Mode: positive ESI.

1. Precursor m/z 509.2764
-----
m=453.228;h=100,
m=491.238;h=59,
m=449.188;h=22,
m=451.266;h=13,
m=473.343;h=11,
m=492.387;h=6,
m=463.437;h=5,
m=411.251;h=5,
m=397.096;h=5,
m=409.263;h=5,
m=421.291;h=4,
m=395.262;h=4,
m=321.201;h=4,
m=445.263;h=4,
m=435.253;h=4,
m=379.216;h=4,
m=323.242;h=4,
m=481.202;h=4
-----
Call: The ion is C29H43NaO4P+. Another ion of the same compound would help confirm this. Observed at 5.3 min.

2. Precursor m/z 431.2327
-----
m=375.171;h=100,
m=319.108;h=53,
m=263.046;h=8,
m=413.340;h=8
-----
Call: Losses from the precursor: C4H8 to 375.171. Tentative formulas, best first: C25H36O4P+ 0.26. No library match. Observed at 5.3 min.

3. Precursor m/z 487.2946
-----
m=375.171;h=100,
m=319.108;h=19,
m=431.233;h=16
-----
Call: Tentatively CC(C)(C)c1cc2c(c(C(C)(C)C)c1)OP(=O)(O)Oc1c(cc(C(C)(C)C)cc1C(C)(C)C)C2 (C29H43O4P, [M+H]+). Likely class: Organic phosphoric acids and derivatives. Observed at 5.5 min.
Fragment ions: 319.108 = C17H20O4P+; 375.171 = C21H28O4P+; 431.233 = C25H36O4P+ loss of C4H8
Possible structures for C29H43O4P [M+H]+ (probability): CC(C)(C)c1cc2c(c(C(C)(C)C)c1)OP(=O)(O)Oc1c(cc(C(C)(C)C)cc1C(C)(C)C)C2 (54%); CC(C)(C)c1ccc2c(C(C)(C)C)c1Cc1c(C(C)(C)C)ccc(c1C(C)(C)C)OP(=O)(O)O2 (4%); COP1(=O)Oc2c(cc(C(C)(C)C)cc2C(C)(C)C)-c2cc(C(C)(C)C)cc(C(C)(C)C)c2O1 (4%); CC(C)(C)c1cc2c(c(C(C)(C)C)c1)Cc1c(cc(C(C)(C)C)cc1C(C)(C)C)OP(=O)(O)O2 (4%); not listed (34%)

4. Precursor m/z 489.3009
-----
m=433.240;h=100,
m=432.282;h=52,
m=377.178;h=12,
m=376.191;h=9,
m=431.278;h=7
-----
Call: Tentative composition C29H44O4P+. What was isolated is the M+2 isotope of that ion. Observed at 5.7 min.

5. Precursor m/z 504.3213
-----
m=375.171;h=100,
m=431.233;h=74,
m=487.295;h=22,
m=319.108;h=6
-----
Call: Tentative composition C29H47NO4P+. Observed at 5.9 min.
Fragment ions: 319.108 = C17H20O4P+; 375.171 = C21H28O4P+; 431.233 = C25H36O4P+ loss of C4H11N; 487.295 = C29H44O4P+ loss of NH3
Possible structures for C29H43O4P [M+NH4]+ (probability): CC(C)(C)c1cc2c(c(C(C)(C)C)c1)OP(=O)(O)Oc1c(cc(C(C)(C)C)cc1C(C)(C)C)C2 (47%); not listed (53%)

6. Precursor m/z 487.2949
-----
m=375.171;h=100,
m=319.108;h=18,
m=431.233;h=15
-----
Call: Tentatively CC(C)(C)c1cc2c(c(C(C)(C)C)c1)OP(=O)(O)Oc1c(cc(C(C)(C)C)cc1C(C)(C)C)C2 (C29H43O4P, [M+H]+). Likely class: Organic phosphoric acids and derivatives. Observed at 5.9 min.
Fragment ions: 319.108 = C17H20O4P+; 375.171 = C21H28O4P+; 431.233 = C25H36O4P+ loss of C4H8
Possible structures for C29H43O4P [M+H]+ (probability): CC(C)(C)c1cc2c(c(C(C)(C)C)c1)OP(=O)(O)Oc1c(cc(C(C)(C)C)cc1C(C)(C)C)C2 (54%); CC(C)(C)c1ccc2c(C(C)(C)C)c1Cc1c(C(C)(C)C)ccc(c1C(C)(C)C)OP(=O)(O)O2 (4%); COP1(=O)Oc2c(cc(C(C)(C)C)cc2C(C)(C)C)-c2cc(C(C)(C)C)cc(C(C)(C)C)c2O1 (4%); CC(C)(C)c1cc2c(c(C(C)(C)C)c1)Cc1c(cc(C(C)(C)C)cc1C(C)(C)C)OP(=O)(O)O2 (4%); not listed (34%)

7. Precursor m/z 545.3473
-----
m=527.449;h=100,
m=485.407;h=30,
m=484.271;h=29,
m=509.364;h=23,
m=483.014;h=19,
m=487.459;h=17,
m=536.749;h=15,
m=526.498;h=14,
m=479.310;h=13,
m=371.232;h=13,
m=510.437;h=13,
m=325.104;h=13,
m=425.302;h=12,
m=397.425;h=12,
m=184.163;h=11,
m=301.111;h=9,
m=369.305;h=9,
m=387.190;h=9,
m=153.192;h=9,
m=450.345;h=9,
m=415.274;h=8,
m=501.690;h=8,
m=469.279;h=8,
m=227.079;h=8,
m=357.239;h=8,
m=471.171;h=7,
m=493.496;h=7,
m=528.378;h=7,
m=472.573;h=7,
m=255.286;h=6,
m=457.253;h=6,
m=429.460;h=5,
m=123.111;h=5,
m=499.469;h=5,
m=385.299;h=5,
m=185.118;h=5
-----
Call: Tentative composition C31H50N2O4P+. Another ion of the same compound would help confirm this. Some main peaks are unassigned, so the spectrum may be mixed. Observed at 6.0 min.

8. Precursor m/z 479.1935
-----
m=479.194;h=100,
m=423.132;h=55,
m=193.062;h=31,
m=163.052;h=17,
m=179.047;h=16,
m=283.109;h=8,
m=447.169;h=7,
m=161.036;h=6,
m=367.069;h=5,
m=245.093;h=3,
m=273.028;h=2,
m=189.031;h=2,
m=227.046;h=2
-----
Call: Tentative composition C21H37O8P2+. Observed at 6.1 min.
Fragment ions: 161.036 = C6H10O3P+; 163.052 = C6H12O3P+; 179.047 = C6H12O4P+; 189.031 = C7H10O4P+; 193.062 = C7H14O4P+; 227.046 = C10H12O4P+; 245.093 = C11H18O4P+; 273.028 = C7H15O7P2+; 283.109 = C14H20O4P+; 367.069 = C13H21O8P2+; 423.132 = C17H29O8P2+ loss of C4H8; 447.169 = C20H33O7P2+ loss of CH4O; 479.194 = C21H37O8P2+ precursor

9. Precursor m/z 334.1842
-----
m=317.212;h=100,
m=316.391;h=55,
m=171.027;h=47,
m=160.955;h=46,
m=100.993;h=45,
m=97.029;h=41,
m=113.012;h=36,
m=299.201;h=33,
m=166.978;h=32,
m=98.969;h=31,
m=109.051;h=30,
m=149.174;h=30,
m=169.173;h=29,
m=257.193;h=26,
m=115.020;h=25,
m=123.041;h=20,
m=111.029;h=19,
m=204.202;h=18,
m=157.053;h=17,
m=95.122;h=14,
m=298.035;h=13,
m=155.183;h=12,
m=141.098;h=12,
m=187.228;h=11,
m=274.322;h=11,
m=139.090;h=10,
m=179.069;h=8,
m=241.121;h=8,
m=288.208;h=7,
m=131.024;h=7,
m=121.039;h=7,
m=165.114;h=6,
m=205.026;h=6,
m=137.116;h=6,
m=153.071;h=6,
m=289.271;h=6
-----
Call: The ion is C15H28NO7+. This scan alone may not settle the call. Some main peaks are unassigned, so the spectrum may be mixed. Observed at 6.2 min.

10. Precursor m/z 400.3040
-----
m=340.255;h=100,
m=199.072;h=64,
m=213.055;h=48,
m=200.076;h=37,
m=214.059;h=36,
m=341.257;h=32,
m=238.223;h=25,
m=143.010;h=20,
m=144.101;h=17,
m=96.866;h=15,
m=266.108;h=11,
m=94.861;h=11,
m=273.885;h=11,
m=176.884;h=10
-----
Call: Tentative composition C22H42NO5+. This scan alone may not settle the call. Observed at 6.2 min.

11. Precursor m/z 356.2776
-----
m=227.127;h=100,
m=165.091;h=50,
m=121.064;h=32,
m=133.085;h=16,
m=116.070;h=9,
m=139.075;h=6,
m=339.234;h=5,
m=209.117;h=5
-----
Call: Tentatively CC(C)(C)CC(C)(C)c1ccc(OCCOCCOCCO)cc1 (C20H34O4, [M+NH4]+). Observed at 6.3 min.
Fragment ions: 121.064 = C8H9O+; 139.075 = C8H11O2+; 165.091 = C10H13O2+; 227.127 = C12H19O4+
Possible structures for C20H34O4 [M+NH4]+ (probability): CC(C)(C)CC(C)(C)c1ccc(OCCOCCOCCO)cc1 (64%); CCCCCC(C)(C)c1ccc(OCCOCCOCCO)cc1 (6%); not listed (30%)

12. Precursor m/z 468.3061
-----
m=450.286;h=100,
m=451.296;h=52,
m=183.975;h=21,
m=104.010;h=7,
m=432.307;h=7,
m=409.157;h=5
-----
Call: Tentative composition C22H47NO7P+. Some main peaks are unassigned, so the spectrum may be mixed. Observed at 6.3 min.

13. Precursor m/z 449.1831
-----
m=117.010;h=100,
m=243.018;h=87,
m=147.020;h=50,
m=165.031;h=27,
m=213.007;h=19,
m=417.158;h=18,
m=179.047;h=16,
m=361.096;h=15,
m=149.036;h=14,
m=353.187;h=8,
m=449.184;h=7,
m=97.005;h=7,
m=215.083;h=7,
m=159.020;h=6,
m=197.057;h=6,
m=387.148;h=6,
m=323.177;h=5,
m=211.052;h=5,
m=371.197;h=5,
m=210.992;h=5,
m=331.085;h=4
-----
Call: Tentative composition C20H35O7P2+. Observed at 6.4 min.
Fragment ions: 97.005 = CH6O3P+; 147.020 = C5H8O3P+; 149.036 = C5H10O3P+; 159.020 = C6H8O3P+; 165.031 = C5H10O4P+; 179.047 = C6H12O4P+; 210.992 = C5H9O5P2+; 211.052 = C10H12O3P+; 213.007 = C5H11O5P2+; 215.083 = C10H16O3P+; 243.018 = C6H13O6P2+; 323.177 = C18H28O3P+; 331.085 = C14H21O5P2+; 353.187 = C19H30O4P+ loss of CH5O3P; 361.096 = C15H23O6P2+ loss of C5H12O; 387.148 = C18H29O5P2+ loss of C2H6O2; 417.158 = C19H31O6P2+ loss of CH4O; 449.184 = C20H35O7P2+ precursor

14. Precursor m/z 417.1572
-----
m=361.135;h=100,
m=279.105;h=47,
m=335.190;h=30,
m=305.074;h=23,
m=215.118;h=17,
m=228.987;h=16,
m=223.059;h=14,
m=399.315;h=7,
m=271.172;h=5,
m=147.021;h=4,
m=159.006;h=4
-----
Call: Tentative composition C19H31O6P2+. This scan alone may not settle the call. Observed at 6.4 min.

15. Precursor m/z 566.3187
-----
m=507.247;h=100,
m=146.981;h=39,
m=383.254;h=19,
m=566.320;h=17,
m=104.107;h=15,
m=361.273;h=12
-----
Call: Likely the lipid LPC 20:4 (C28H50NO7P, [M+Na]+). Observed at 6.5 min.
Fragment ions: 104.107 = C5H14NO+; 146.981 = C2H5NaO4P+; 361.273 = C23H37O3+; 507.247 = C25H41NaO7P+ loss of C3H9N; 566.320 = C28H50NNaO7P+ precursor

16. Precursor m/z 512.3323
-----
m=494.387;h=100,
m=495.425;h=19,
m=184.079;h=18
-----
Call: The ion is C24H51NO8P+. This scan alone may not settle the call. Some main peaks are unassigned, so the spectrum may be mixed. Observed at 6.6 min.

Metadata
Species: Homo sapiens
MS platform: LTQ Velos ETD
Sample: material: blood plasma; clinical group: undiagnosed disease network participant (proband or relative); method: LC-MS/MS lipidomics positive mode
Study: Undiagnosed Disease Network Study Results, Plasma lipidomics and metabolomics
